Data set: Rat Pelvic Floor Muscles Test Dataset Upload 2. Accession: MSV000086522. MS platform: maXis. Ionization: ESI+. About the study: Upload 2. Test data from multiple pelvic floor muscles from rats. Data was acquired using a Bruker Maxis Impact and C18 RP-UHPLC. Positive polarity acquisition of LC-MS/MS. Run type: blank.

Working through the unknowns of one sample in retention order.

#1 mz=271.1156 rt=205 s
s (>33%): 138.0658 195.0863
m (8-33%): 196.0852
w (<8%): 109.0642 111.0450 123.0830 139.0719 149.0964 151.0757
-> Candidate ion formulas, none certain: C11H20NaO6+, score 0.09. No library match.

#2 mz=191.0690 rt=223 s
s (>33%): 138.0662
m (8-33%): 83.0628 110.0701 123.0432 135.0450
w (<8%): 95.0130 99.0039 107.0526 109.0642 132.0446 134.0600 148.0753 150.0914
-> Fragments with one fitting formula: 138.0662 C6H8N3O+, 134.0600 C8H8NO+. No confident formula. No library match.

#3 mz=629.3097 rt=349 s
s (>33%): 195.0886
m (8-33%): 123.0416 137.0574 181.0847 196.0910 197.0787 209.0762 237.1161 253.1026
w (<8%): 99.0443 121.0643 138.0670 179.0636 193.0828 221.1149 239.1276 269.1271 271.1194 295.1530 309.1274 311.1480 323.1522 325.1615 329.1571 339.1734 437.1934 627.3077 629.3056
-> Fragments with one fitting formula: 138.0670 C6H8N3O+, 99.0443 C5H7O2+. No confident formula. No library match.

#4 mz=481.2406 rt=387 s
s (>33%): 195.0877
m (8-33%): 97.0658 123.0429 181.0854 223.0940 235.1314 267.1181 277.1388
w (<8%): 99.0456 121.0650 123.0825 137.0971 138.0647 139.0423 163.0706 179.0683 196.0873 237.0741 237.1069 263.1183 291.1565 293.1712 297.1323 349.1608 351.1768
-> No confident formula. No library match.

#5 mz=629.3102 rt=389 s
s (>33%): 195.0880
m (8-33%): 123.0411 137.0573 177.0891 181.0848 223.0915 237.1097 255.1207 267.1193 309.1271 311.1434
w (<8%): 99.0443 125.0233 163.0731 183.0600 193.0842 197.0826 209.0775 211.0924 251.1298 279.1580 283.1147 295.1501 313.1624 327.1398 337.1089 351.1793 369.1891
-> Fragments with one fitting formula: 125.0233 C6H5O3+, 99.0443 C5H7O2+. No confident formula. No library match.

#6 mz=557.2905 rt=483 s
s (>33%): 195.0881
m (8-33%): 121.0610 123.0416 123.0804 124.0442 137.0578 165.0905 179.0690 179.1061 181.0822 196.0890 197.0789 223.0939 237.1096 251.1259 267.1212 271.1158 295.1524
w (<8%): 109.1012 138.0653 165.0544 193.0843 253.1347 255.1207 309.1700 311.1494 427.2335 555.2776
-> Fragments with one fitting formula: 123.0804 C8H11O+, 109.1012 C8H13+. No confident formula. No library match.

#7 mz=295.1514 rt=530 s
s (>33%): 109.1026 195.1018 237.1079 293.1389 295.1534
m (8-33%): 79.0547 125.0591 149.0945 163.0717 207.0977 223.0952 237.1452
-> Neutral losses: C6H10O4 to 149.0945. Fragments with one fitting formula: 79.0547 C6H7+. No confident formula. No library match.

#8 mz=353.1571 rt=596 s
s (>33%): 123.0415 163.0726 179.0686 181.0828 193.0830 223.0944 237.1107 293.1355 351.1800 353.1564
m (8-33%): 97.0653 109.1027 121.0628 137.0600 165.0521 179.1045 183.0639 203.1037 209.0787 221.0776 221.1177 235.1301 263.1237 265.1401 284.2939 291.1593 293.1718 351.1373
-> Best ion formula, uncertain: C16H26NaO7+. The call may need more than this one scan.
Assigned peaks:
  353.1564 C16H26NaO7+ precursor
  221.1177 C13H17O3+
  179.1045 C9H16NaO2+
  97.0653 C6H9O+

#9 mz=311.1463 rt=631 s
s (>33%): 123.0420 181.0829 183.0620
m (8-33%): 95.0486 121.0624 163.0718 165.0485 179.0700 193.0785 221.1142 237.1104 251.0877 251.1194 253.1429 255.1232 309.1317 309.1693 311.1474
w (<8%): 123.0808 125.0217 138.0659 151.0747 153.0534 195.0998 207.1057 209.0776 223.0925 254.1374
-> Best ion formula, uncertain: C14H24NaO6+. The call may need more than this one scan.

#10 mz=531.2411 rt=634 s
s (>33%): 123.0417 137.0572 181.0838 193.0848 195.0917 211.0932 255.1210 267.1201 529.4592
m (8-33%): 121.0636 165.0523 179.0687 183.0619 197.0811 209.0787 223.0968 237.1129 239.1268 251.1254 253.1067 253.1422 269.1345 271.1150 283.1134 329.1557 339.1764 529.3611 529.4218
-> No confident formula. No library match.

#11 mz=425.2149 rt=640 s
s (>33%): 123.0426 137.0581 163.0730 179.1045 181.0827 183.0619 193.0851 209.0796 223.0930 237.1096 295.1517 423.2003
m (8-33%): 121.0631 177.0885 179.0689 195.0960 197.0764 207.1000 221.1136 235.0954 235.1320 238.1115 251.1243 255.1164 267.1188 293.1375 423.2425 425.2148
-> C20H34NaO8+; most likely C20H34O8 as [M+Na]+. No structure assigned.
Assigned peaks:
  425.2148 C20H34NaO8+ precursor
  293.1375 C14H22NaO5+
  235.0954 C11H16NaO4+
  207.1000 C10H16NaO3+
  179.1045 C9H16NaO2+

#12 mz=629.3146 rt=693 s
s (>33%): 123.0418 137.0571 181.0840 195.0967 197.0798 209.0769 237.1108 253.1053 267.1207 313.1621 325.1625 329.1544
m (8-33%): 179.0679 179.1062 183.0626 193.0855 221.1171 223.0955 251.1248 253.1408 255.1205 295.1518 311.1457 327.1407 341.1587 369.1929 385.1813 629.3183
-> No confident formula. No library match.
